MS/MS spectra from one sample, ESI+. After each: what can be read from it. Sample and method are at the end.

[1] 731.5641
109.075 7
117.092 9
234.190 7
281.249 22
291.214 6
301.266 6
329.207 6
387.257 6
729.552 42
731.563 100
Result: Best ion formula, uncertain: C39H80NaO10+. Another ion of the same compound would help confirm this. tR 547 s.

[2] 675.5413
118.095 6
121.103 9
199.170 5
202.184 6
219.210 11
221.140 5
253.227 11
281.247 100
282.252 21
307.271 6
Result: Best ion formula, uncertain: C37H76N2O6P+. tR 549 s.
Peak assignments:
  281.247 C18H33O2+
  253.227 C15H29N2O+
  219.210 C16H27+
  199.170 C12H23O2+

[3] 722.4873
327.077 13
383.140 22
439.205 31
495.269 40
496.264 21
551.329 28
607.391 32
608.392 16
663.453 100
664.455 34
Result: Best ion formula, uncertain: C44H69NO5P+. tR 550 s.
Peak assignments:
  663.453 C42H64O4P+ (loss of C2H5NO)
  607.391 C38H56O4P+ (loss of C6H13NO)
  551.329 C34H48O4P+ (loss of C10H21NO)
  495.269 C30H40O4P+
  439.205 C26H32O4P+
  327.077 C18H16O4P+

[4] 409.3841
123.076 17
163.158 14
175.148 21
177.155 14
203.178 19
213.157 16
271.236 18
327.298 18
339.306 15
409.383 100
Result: The ion is C30H49+. A better scan would help confirm this. Some main peaks are unassigned, so the spectrum may be mixed. tR 552 s.

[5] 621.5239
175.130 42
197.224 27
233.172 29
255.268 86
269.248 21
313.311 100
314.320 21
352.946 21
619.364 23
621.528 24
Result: Best ion formula, uncertain: C35H73O8+. A better scan would help confirm this. tR 553 s.

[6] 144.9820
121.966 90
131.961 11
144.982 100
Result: Reads as inorganic or metal-containing ion. tR 555 s.

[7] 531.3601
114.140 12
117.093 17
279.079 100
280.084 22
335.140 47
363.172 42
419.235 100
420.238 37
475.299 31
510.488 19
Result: C32H52O4P+; most likely C32H51O4P as [M+H]+. No structure assigned. tR 555 s.
Candidates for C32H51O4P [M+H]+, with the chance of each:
  0.09 CCOP(=O)(Oc1c(C(C)(C)C)cc(C)cc1C(C)(C)C)Oc1c(C(C)(C)C)cc(C)cc1C(C)(C)C (in silico)
  0.08 bis(2,4-ditert-butyl-6-methylphenyl) ethyl phosphate, CCOP(=O)(Oc1c(C)cc(C(C)(C)C)cc1C(C)(C)C)Oc1c(C)cc(C(C)(C)C)cc1C(C)(C)C
  0.83 none of these
Peak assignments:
  475.299 C28H44O4P+ (loss of C4H8)
  419.235 C24H36O4P+ (loss of C8H16)
  363.172 C20H28O4P+ (loss of C12H24)
  335.140 C18H24O4P+ (loss of C14H28)

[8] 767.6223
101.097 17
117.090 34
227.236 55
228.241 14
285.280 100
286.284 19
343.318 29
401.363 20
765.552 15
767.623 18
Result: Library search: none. Formula: undetermined. Fragments with one fitting formula: 101.097 C6H13O+. tR 555 s.

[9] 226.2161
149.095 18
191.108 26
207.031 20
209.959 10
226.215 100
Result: Best ion formula, uncertain: C14H28NO+. May be an in-source fragment. tR 557 s.

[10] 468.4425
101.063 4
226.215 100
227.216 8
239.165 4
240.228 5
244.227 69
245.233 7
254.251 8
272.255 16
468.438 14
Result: Best ion formula, uncertain: C29H58NO3+. A better scan would help confirm this. tR 559 s.
Peak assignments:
  468.438 C29H58NO3+ precursor
  244.227 C14H30NO2+
  239.165 C14H23O3+
  226.215 C14H28NO+

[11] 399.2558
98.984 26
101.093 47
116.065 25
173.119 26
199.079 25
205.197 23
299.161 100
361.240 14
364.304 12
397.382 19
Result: Best ion formula, uncertain: C25H35O4+. A better scan would help confirm this. Some main peaks are unassigned, so the spectrum may be mixed. tR 560 s.

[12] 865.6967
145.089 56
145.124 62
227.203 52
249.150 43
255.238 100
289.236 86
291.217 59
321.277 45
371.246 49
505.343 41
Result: Best ion formula, uncertain: C48H97O12+. Some main peaks are unassigned, so the spectrum may be mixed. tR 563 s.

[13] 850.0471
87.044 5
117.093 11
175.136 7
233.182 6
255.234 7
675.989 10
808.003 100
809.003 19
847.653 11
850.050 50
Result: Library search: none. Formula: undetermined. Mass differences fit C3H6 to 808.003. Fragments with one fitting formula: 87.044 C4H7O2+. tR 564 s.

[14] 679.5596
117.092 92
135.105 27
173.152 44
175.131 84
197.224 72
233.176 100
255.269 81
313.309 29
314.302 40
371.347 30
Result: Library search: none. Formula: undetermined. Fragments with one fitting formula: 117.092 C6H13O2+. tR 565 s.

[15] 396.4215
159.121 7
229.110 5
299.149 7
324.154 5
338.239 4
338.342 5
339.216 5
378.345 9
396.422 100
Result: Best ion formula, uncertain: C26H54NO+. A better scan would help confirm this. tR 568 s.

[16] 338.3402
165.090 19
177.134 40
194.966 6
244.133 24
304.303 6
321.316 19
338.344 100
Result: The ion is C22H44NO+. A better scan would help confirm this. tR 568 s.

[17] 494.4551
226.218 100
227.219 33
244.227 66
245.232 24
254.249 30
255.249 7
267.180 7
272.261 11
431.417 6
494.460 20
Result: Best ion formula, uncertain: C31H60NO3+. A better scan would help confirm this. tR 569 s.
Peak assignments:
  494.460 C31H60NO3+ precursor
  254.249 C16H32NO+
  244.227 C14H30NO2+
  226.218 C14H28NO+

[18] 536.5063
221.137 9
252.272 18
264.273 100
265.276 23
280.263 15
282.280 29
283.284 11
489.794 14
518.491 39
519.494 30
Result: Best ion formula, uncertain: C34H66NO3+. Some main peaks are unassigned, so the spectrum may be mixed. tR 569 s.

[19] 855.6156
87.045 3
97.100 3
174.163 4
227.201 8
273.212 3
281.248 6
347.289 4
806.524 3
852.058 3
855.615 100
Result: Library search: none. Formula: undetermined. Fragments with one fitting formula: 97.100 C7H13+, 87.045 C4H7O2+. tR 572 s.

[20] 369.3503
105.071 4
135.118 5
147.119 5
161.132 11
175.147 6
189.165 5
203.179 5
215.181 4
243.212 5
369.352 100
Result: [M+H-H2O]+ of C27H46O; a weak lead is Cholesterol, CC(C)CCCC(C)C1CCC2C3CC=C4CC(O)CCC4(C)C3CCC12C or something close to it. tR 577 s.
Candidates, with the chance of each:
  0.04 5beta-cholestane-3alpha,7alpha-diol, CC(C)CCCC(C)C1CCC2C3C(O)CC4CC(O)CCC4(C)C3CCC12C as [M+H-2H2O]+
  0.04 CCCCCCC(C)C1CCC2C3CC=C4CC(O)CCC4(C)C3CCC12C as [M+H-H2O]+
  0.03 Cholesterol, CC(C)CCCC(C)C1CCC2C3CC=C4CC(O)CCC4(C)C3CCC12C as [M+H-H2O]+
  0.89 none of these
Peak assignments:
  369.352 C27H45+ precursor
  243.212 C18H27+ (loss of C9H18)
  215.181 C16H23+ (loss of C11H22)
  203.179 C15H23+ (loss of C12H22)
  189.165 C14H21+ (loss of C13H24)
  175.147 C13H19+ (loss of C14H26)
  161.132 C12H17+
  135.118 C10H15+

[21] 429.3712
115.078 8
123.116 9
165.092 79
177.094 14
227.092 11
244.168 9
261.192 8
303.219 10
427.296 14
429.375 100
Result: The ion is C29H49O2+. tR 584 s.

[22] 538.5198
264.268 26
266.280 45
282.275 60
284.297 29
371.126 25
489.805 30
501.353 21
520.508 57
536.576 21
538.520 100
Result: Best ion formula, uncertain: C34H68NO3+. Some main peaks are unassigned, so the spectrum may be mixed. tR 585 s.

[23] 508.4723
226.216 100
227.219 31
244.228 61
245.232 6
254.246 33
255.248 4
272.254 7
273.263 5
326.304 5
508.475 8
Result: Likely the lipid Cer 32:2;O2 (C32H61NO3, [M+H]+). tR 585 s.
Peak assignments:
  508.475 C32H62NO3+ precursor
  326.304 C20H40NO2+ (loss of C12H22O)
  254.246 C16H32NO+
  244.228 C14H30NO2+
  226.216 C14H28NO+

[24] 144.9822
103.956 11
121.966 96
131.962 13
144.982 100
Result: Best ion formula, uncertain: C5H2N2NaS+. A better scan would help confirm this. Some main peaks are unassigned, so the spectrum may be mixed. tR 594 s.

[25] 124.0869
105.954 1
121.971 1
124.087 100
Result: Best ion formula, uncertain: C6H10N3+. A better scan would help confirm this. tR 594 s.

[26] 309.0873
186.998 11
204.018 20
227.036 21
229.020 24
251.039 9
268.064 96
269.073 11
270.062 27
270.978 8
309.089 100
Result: Best ion formula, uncertain: C17H14ClN4+. A better scan would help confirm this. tR 596 s.
Peak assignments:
  309.089 C17H14ClN4+ precursor
  268.064 C15H11ClN3+ (loss of C2H3N)
  227.036 C13H8ClN2+ (loss of C4H6N2)

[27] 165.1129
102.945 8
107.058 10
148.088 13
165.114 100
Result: Best ion formula, uncertain: C8H13N4+. A better scan would help confirm this. tR 596 s.

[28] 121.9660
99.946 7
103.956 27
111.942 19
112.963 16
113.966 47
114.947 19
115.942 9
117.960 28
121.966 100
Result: Reads as inorganic or metal-containing ion. A better scan would help confirm this. tR 598 s.

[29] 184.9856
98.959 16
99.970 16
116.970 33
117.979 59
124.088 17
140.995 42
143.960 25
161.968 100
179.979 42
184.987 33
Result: Reads as inorganic or metal-containing ion. tR 598 s.

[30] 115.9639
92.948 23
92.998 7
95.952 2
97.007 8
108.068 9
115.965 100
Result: Reads as inorganic or metal-containing ion. A better scan would help confirm this. tR 599 s.

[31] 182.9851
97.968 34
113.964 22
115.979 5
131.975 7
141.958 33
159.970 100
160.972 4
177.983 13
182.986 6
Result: Reads as inorganic or metal-containing ion. tR 600 s.

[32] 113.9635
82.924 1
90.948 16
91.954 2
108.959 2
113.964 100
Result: Reads as iron adduct ion (FeC2H4NO+). A better scan would help confirm this. tR 600 s.

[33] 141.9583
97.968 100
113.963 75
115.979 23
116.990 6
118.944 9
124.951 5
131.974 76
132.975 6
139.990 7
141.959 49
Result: Reads as inorganic or metal-containing ion. tR 600 s.

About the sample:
Organism or sample type: Homo sapiens
Acquired on: maXis
Preparation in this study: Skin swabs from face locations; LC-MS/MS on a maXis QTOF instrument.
Treatment: Colgate facial cleanser
Time: day 14, 0 hours after use
Material: facial skin swab
Dataset: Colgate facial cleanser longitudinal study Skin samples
